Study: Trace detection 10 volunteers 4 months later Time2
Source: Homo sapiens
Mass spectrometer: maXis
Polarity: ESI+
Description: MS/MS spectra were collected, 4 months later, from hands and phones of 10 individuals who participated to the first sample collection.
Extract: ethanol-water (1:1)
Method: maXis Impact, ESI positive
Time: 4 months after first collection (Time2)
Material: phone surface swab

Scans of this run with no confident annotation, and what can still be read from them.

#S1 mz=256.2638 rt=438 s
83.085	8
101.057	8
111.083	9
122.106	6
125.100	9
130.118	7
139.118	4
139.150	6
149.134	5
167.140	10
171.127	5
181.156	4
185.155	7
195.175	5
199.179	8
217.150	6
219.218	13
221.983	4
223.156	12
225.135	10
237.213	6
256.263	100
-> Best ion formula, uncertain: C16H34NO+. A better scan would help confirm this.

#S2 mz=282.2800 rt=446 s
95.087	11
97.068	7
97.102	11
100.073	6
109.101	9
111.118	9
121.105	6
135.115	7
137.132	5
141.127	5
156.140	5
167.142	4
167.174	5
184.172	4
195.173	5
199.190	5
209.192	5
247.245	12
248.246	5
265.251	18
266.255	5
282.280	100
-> A weak lead: FA 18:1 amide, C18H35NO, [M+H]+.
Annotated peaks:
282.280 precursor
265.251 C18H33O+ (loss of NH3)
247.245 C18H31+ (loss of H2O + NH3)
209.192 C14H25O+ (loss of C4H11N)
195.173 C13H23O+ (loss of C5H13N)
167.142 C11H19O+
156.140 C9H18NO+
141.127 C9H17O+
137.132 C10H17+
135.115 C10H15+
111.118 C8H15+
109.101 C8H13+
97.102 C7H13+
95.087 C7H11+

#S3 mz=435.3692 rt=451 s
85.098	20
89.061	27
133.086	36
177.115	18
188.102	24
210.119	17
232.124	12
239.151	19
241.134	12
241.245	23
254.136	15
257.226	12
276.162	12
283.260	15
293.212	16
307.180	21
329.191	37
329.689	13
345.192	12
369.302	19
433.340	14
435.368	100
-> Best ion formula, uncertain: C24H51O6+.
